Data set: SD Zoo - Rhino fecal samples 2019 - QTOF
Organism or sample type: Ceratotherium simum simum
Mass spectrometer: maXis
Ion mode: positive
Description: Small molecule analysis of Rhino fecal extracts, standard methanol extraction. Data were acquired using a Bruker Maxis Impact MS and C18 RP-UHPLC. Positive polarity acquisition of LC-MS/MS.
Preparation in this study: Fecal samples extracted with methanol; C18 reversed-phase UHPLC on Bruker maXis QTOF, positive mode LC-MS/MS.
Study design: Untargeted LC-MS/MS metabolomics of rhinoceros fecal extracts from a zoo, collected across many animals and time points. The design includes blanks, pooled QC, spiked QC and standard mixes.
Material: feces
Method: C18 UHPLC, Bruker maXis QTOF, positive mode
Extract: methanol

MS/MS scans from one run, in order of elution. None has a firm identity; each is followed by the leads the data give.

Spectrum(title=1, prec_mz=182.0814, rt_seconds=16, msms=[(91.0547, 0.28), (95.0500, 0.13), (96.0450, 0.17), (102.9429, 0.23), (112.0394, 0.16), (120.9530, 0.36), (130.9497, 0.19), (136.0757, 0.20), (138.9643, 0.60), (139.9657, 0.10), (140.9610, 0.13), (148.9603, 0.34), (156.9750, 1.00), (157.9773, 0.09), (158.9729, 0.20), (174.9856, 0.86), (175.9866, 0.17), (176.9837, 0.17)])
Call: Likely formula C9H11NO3 ([M+H]+, ion C9H12NO3+). Some main peaks are unassigned, so the spectrum may be mixed.

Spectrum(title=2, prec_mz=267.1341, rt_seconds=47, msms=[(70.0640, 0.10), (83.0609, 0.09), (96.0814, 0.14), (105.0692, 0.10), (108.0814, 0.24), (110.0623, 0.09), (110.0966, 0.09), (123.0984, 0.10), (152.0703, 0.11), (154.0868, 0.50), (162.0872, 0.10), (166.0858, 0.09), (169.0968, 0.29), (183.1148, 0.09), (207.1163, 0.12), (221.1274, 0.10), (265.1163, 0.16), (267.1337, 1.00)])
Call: Tentative composition C13H19N2O4+.
Fragment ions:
m/z 267.1337 C13H19N2O4+ (precursor)
m/z 221.1274 C12H17N2O2+
m/z 169.0968 C8H13N2O2+
m/z 166.0858 C9H12NO2+
m/z 154.0868 C8H12NO2+
m/z 152.0703 C8H10NO2+
m/z 110.0966 C7H12N+
m/z 108.0814 C7H10N+
m/z 105.0692 C8H9+
m/z 96.0814 C6H10N+
m/z 83.0609 C4H7N2+
m/z 70.0640 C4H8N+

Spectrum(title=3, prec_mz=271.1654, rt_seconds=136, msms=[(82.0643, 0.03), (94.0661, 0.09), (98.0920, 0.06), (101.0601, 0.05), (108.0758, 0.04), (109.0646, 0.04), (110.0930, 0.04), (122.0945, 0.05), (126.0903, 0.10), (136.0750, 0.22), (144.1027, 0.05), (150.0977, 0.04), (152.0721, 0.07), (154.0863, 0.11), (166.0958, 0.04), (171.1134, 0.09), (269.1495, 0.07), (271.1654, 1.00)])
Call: Likely formula C13H22N2O4 ([M+H]+, ion C13H23N2O4+).
Chance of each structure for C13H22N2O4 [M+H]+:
O=C(O)CCCCN=CCC=NCCCCC(=O)O (in silico) (10%)
none of these (90%)
Fragment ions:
m/z 271.1654 C13H23N2O4+ (precursor)
m/z 171.1134 C8H15N2O2+
m/z 154.0863 C8H12NO2+
m/z 152.0721 C8H10NO2+
m/z 144.1027 C7H14NO2+
m/z 136.0750 C8H10NO+
m/z 126.0903 C7H12NO+
m/z 109.0646 C7H9O+
m/z 101.0601 C5H9O2+
m/z 94.0661 C6H8N+
m/z 82.0643 C5H8N+

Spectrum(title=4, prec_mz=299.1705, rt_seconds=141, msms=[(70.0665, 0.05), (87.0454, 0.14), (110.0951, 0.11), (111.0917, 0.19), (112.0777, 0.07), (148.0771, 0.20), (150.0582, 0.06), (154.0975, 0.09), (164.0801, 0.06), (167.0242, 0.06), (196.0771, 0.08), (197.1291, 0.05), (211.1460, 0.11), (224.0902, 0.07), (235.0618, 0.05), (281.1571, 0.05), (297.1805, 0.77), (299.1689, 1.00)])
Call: Small ions: 111.0917 C6H11N2+, 87.0454 C4H7O2+, 70.0665 C4H8N+.

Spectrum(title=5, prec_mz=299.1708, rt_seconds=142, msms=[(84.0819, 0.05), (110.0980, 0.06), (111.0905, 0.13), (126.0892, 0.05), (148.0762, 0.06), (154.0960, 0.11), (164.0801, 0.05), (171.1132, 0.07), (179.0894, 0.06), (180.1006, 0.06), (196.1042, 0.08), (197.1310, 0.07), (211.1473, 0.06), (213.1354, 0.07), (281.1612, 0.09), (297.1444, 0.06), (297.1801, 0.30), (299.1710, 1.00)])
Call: Precursor loses H2O to 281.1612. Small ions: 110.0980 C7H12N+, 84.0819 C5H10N+. Possible markers: 84.0819 (lysine or pipecolate immonium).

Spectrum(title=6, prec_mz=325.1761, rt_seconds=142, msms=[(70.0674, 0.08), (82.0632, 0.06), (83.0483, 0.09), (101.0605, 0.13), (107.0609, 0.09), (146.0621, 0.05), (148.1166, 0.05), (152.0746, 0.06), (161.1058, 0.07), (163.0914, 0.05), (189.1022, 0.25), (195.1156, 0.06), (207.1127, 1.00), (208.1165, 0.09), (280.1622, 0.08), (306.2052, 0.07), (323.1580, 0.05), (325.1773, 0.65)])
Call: Tentative formulas, best first: C16H25N2O5+, score 0.30.

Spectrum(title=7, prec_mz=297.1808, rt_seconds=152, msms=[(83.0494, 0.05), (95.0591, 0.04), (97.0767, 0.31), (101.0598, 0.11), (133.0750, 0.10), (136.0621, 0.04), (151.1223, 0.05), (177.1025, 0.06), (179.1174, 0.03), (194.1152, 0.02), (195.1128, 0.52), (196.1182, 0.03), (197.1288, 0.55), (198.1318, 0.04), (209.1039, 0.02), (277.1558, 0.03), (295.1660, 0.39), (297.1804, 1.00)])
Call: Tentative composition C15H25N2O4+.
Fragment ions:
m/z 297.1804 C15H25N2O4+ (precursor)
m/z 197.1288 C10H17N2O2+
m/z 195.1128 C10H15N2O2+
m/z 179.1174 C10H15N2O+
m/z 177.1025 C10H13N2O+
m/z 151.1223 C9H15N2+
m/z 136.0621 C4H10NO4+
m/z 133.0750 C8H9N2+
m/z 101.0598 C5H9O2+
m/z 97.0767 C5H9N2+
m/z 95.0591 C5H7N2+
m/z 83.0494 C5H7O+

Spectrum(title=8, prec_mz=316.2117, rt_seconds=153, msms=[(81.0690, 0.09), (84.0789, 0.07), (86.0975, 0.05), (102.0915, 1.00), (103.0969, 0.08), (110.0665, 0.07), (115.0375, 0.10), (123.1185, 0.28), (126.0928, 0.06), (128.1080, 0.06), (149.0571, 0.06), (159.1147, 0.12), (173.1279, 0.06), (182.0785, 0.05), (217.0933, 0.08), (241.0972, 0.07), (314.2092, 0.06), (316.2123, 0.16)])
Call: Likely formula C16H29NO5 ([M+H]+, ion C16H30NO5+). A better scan would help confirm this.
Chance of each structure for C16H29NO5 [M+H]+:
COC(=O)CCC(=O)OCCN1C(C)(C)CC(O)CC1(C)C (9%)
CC1(C)CC(OC(=O)CCCC(=O)O)CC(C)(C)N1CCO (in silico) (3%)
none of these (88%)
Fragment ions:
m/z 128.1080 C7H14NO+
m/z 126.0928 C7H12NO+
m/z 102.0915 C5H12NO+
m/z 86.0975 C5H12N+
m/z 81.0690 C6H9+

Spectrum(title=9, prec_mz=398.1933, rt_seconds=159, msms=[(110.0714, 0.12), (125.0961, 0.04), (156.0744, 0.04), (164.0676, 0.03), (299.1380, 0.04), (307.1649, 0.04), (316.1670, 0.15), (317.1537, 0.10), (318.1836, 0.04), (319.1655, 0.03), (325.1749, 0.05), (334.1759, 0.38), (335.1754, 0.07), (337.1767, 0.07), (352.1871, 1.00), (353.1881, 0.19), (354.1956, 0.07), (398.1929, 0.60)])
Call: Tentative composition C18H28N3O7+.
Fragment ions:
m/z 398.1929 C18H28N3O7+ (precursor)
m/z 352.1871 C17H26N3O5+
m/z 337.1767 C17H25N2O5+
m/z 334.1759 C17H24N3O4+
m/z 325.1749 C16H25N2O5+
m/z 318.1836 C17H24N3O3+
m/z 316.1670 C17H22N3O3+
m/z 110.0714 C5H8N3+

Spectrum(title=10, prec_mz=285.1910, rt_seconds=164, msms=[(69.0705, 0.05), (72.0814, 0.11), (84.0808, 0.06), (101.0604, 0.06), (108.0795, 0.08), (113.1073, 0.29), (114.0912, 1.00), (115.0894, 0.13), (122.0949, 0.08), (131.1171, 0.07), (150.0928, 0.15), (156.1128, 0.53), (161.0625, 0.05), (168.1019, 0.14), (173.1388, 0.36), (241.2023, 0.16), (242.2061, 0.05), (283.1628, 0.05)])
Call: Precursor loses CO2 to 241.2023. Small ions: 173.1388 C7H17N4O+, 113.1073 C6H13N2+, 84.0808 C5H10N+, 72.0814 C4H10N+.

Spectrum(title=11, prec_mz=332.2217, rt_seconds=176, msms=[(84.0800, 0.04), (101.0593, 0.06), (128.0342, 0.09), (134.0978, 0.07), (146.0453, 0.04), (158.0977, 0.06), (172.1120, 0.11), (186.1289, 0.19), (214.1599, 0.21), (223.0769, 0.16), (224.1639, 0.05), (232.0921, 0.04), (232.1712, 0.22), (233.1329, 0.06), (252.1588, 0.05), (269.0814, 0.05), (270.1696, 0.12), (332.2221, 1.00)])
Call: Tentative composition C20H30NO3+. A better scan would help confirm this.
Fragment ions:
m/z 332.2221 C20H30NO3+ (precursor)
m/z 252.1588 C14H22NO3+
m/z 233.1329 C18H17+
m/z 232.1712 C15H22NO+
m/z 224.1639 C13H22NO2+
m/z 214.1599 C15H20N+
m/z 186.1289 C13H16N+
m/z 172.1120 C12H14N+
m/z 158.0977 C11H12N+
m/z 134.0978 C9H12N+
m/z 128.0342 C5H6NO3+
m/z 101.0593 C5H9O2+
m/z 84.0800 C5H10N+

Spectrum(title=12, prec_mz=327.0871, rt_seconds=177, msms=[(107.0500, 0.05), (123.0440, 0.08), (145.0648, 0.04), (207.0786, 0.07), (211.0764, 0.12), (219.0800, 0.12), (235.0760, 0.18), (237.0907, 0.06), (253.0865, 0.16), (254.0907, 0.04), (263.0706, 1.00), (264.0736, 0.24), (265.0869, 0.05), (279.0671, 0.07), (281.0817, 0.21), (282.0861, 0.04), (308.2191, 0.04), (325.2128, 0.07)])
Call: Likely formula C18H14O6 ([M+H]+, ion C18H15O6+).
Fragment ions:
m/z 281.0817 C17H13O4+
m/z 279.0671 C17H11O4+
m/z 265.0869 C17H13O3+
m/z 263.0706 C17H11O3+
m/z 253.0865 C16H13O3+
m/z 237.0907 C16H13O2+
m/z 235.0760 C16H11O2+
m/z 219.0800 C16H11O+
m/z 211.0764 C14H11O2+
m/z 145.0648 C10H9O+
m/z 123.0440 C7H7O2+
m/z 107.0500 C7H7O+

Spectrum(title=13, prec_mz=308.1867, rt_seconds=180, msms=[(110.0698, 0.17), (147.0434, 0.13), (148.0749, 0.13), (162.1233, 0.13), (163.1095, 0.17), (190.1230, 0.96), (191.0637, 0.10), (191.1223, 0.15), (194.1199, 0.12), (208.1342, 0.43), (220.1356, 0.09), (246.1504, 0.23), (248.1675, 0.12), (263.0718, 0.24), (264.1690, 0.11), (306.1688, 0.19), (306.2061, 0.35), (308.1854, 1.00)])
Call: Likely formula C17H25NO4 ([M+H]+, ion C17H26NO4+).
Fragment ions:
m/z 308.1854 C17H26NO4+ (precursor)
m/z 246.1504 C15H20NO2+
m/z 208.1342 C12H18NO2+
m/z 190.1230 C12H16NO+
m/z 148.0749 C9H10NO+
m/z 147.0434 C9H7O2+

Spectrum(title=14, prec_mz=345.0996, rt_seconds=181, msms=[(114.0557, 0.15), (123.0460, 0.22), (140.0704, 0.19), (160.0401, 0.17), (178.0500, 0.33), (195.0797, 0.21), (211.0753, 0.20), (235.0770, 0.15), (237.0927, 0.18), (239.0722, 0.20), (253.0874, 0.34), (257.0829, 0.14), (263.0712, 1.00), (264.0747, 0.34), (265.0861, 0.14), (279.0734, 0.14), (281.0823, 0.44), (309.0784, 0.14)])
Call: Tentative composition C18H17O7+.
Fragment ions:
m/z 309.0784 C18H13O5+
m/z 281.0823 C17H13O4+
m/z 265.0861 C17H13O3+
m/z 263.0712 C17H11O3+
m/z 257.0829 C15H13O4+
m/z 253.0874 C16H13O3+
m/z 239.0722 C15H11O3+
m/z 237.0927 C16H13O2+
m/z 235.0770 C16H11O2+
m/z 211.0753 C14H11O2+
m/z 195.0797 C14H11O+

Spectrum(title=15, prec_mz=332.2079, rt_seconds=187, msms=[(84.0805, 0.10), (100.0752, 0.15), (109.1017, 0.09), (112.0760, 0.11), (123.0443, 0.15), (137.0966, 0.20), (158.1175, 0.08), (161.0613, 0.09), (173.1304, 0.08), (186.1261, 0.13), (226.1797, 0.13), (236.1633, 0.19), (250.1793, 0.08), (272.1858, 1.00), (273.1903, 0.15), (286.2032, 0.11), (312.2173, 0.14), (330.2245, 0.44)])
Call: Tentative composition C16H30NO6+. A better scan would help confirm this.
Fragment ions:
m/z 286.2032 C15H28NO4+
m/z 272.1858 C14H26NO4+
m/z 250.1793 C15H24NO2+
m/z 236.1633 C14H22NO2+
m/z 226.1797 C13H24NO2+
m/z 161.0613 C10H9O2+
m/z 158.1175 C8H16NO2+
m/z 137.0966 C9H13O+
m/z 123.0443 C7H7O2+
m/z 112.0760 C6H10NO+
m/z 109.1017 C8H13+
m/z 100.0752 C5H10NO+
m/z 84.0805 C5H10N+

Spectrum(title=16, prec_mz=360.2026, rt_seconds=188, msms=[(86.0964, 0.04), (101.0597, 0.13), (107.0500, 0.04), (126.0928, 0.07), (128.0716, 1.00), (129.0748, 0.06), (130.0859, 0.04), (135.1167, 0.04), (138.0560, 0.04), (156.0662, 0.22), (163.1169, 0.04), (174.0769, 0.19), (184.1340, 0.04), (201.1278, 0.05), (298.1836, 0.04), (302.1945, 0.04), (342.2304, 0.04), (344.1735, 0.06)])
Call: Likely formula C17H29NO7 ([M+H]+, ion C17H30NO7+).
Fragment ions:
m/z 344.1735 C16H26NO7+
m/z 201.1278 C14H17O+
m/z 174.0769 C7H12NO4+
m/z 156.0662 C7H10NO3+
m/z 138.0560 C7H8NO2+
m/z 130.0859 C6H12NO2+
m/z 128.0716 C6H10NO2+
m/z 126.0928 C7H12NO+
m/z 107.0500 C7H7O+
m/z 101.0597 C5H9O2+

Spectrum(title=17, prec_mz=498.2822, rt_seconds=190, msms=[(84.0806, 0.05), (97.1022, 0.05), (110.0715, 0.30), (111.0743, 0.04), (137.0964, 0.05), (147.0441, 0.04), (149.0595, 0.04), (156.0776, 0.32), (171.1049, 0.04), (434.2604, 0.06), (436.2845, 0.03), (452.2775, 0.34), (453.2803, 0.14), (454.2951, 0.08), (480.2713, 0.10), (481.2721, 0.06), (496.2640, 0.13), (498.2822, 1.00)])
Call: Precursor loses H2O to 480.2713, CO2 to 454.2951, CH2O2 to 452.2775. Tentative formulas, best first: C24H40N3O8+, score 0.64. Top candidate: [M+H]+ of C24H39N3O8. If C24H40N3O8+: assigned ions: 480.2713 C24H38N3O7+, 454.2951 C23H40N3O6+, 452.2775 C23H38N3O6+, 436.2845 C23H38N3O5+, 156.0776 C6H10N3O2+, 149.0595 C9H9O2+, 147.0441 C9H7O2+, 137.0964 C9H13O+, 110.0715 C5H8N3+, 97.1022 C7H13+, 84.0806 C5H10N+.

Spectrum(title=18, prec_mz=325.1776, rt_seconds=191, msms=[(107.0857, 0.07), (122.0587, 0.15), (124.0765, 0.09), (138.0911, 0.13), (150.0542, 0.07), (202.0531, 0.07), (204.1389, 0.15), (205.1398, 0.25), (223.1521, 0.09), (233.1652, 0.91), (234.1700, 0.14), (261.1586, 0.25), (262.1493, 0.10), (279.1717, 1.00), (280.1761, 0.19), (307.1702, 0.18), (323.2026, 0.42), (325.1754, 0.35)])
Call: Likely formula C16H24N2O5 ([M+H]+, ion C16H25N2O5+).
Fragment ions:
m/z 325.1754 C16H25N2O5+ (precursor)
m/z 279.1717 C15H23N2O3+
m/z 261.1586 C15H21N2O2+
m/z 233.1652 C14H21N2O+
m/z 204.1389 C13H18NO+
m/z 150.0542 C8H8NO2+
m/z 138.0911 C8H12NO+
m/z 124.0765 C7H10NO+
m/z 107.0857 C8H11+

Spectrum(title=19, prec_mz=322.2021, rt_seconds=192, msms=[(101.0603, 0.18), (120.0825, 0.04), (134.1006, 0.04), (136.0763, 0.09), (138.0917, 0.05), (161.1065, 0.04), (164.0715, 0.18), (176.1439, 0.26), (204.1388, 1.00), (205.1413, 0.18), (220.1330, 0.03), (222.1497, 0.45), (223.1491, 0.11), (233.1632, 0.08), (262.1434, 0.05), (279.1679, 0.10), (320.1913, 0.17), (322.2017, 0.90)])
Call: Tentative composition C18H28NO4+.
Chance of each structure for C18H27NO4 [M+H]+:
CCCCCCC1=CC(=NOC(=O)CCCOC)C(C)=CC1=O (12%)
none of these (88%)
Fragment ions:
m/z 322.2017 C18H28NO4+ (precursor)
m/z 262.1434 C15H20NO3+
m/z 223.1491 C17H19+
m/z 222.1497 C13H20NO2+
m/z 204.1388 C13H18NO+
m/z 176.1439 C12H18N+
m/z 164.0715 C9H10NO2+
m/z 138.0917 C8H12NO+
m/z 136.0763 C8H10NO+
m/z 101.0603 C5H9O2+

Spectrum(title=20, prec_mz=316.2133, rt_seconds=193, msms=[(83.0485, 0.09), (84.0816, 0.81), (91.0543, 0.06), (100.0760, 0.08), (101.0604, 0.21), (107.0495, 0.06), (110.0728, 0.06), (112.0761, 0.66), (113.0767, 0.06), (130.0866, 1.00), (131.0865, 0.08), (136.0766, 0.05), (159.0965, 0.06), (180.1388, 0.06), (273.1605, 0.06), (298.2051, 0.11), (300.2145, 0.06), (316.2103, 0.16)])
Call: Tentative composition C16H30NO5+.
Fragment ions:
m/z 316.2103 C16H30NO5+ (precursor)
m/z 180.1388 C11H18NO+
m/z 136.0766 C8H10NO+
m/z 131.0865 C10H11+
m/z 130.0866 C6H12NO2+
m/z 112.0761 C6H10NO+
m/z 107.0495 C7H7O+
m/z 101.0604 C5H9O2+
m/z 100.0760 C5H10NO+
m/z 91.0543 C7H7+
m/z 84.0816 C5H10N+
m/z 83.0485 C5H7O+

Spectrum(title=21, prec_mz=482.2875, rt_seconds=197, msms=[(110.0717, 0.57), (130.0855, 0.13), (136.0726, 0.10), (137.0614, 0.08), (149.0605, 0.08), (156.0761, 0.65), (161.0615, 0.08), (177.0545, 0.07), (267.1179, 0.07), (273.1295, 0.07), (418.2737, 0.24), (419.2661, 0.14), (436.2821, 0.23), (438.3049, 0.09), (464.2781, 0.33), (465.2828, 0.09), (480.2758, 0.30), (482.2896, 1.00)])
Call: Precursor loses H2O to 464.2781, CH2O2 to 436.2821, CH2O2 + H2O to 418.2737.

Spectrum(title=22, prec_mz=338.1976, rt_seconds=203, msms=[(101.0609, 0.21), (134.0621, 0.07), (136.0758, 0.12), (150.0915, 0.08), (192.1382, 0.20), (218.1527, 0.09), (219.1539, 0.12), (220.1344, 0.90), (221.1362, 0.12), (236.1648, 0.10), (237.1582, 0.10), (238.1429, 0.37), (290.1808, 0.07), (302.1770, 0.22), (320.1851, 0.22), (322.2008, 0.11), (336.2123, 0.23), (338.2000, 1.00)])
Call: Likely formula C18H27NO5 ([M+H]+, ion C18H28NO5+). A better scan would help confirm this.
Fragment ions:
m/z 338.2000 C18H28NO5+ (precursor)
m/z 320.1851 C18H26NO4+
m/z 302.1770 C18H24NO3+
m/z 238.1429 C13H20NO3+
m/z 236.1648 C14H22NO2+
m/z 220.1344 C13H18NO2+
m/z 218.1527 C14H20NO+
m/z 192.1382 C12H18NO+
m/z 150.0915 C9H12NO+
m/z 136.0758 C8H10NO+
m/z 101.0609 C5H9O2+

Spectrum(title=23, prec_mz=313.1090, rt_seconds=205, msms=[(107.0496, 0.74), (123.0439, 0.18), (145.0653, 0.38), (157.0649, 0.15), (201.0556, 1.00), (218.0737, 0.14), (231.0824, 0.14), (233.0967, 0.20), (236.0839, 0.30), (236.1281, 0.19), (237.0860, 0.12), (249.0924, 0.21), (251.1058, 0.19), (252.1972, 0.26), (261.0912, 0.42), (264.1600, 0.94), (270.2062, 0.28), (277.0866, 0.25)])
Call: Likely formula C18H16O5 ([M+H]+, ion C18H17O5+).
Fragment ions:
m/z 277.0866 C18H13O3+
m/z 251.1058 C17H15O2+
m/z 249.0924 C17H13O2+
m/z 233.0967 C17H13O+
m/z 231.0824 C17H11O+
m/z 201.0556 C12H9O3+
m/z 157.0649 C11H9O+
m/z 145.0653 C10H9O+
m/z 123.0439 C7H7O2+
m/z 107.0496 C7H7O+

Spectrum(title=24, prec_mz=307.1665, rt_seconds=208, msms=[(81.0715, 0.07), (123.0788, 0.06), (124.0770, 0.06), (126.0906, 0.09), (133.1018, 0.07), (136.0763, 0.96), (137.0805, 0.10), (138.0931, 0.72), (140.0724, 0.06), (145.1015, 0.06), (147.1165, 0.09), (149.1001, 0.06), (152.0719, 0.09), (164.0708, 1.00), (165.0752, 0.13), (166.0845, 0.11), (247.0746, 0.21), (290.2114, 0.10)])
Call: Tentative composition C16H23N2O4+. A better scan would help confirm this.
Fragment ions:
m/z 164.0708 C9H10NO2+
m/z 152.0719 C8H10NO2+
m/z 147.1165 C11H15+
m/z 145.1015 C11H13+
m/z 136.0763 C8H10NO+
m/z 133.1018 C10H13+
m/z 126.0906 C7H12NO+
m/z 124.0770 C7H10NO+

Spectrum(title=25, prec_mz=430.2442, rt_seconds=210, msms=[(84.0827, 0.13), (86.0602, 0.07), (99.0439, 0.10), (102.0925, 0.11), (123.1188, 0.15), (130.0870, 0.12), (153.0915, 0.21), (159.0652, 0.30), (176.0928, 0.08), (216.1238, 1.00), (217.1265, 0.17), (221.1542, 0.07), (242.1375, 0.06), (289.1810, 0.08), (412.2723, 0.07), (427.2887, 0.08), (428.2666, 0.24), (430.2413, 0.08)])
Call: [M+H]+ of C21H35NO8, probably COC(=O)CCC(=O)OCCN1C(C)(C)CC(OC(=O)CCC(=O)OC)CC1(C)C. A better scan would help confirm this.
Chance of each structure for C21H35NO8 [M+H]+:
COC(=O)CCC(=O)OCCN1C(C)(C)CC(OC(=O)CCC(=O)OC)CC1(C)C (73%)
none of these (27%)
Fragment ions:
m/z 430.2413 C21H36NO8+ (precursor)
m/z 289.1810 C18H25O3+
m/z 242.1375 C12H20NO4+
m/z 221.1542 C14H21O2+
m/z 216.1238 C10H18NO4+
m/z 176.0928 C7H14NO4+
m/z 159.0652 C7H11O4+ from *CCOC(=O)CCC(=O)OC
m/z 153.0915 C9H13O2+
m/z 130.0870 C6H12NO2+
m/z 102.0925 C5H12NO+
m/z 99.0439 C5H7O2+
m/z 86.0602 C4H8NO+
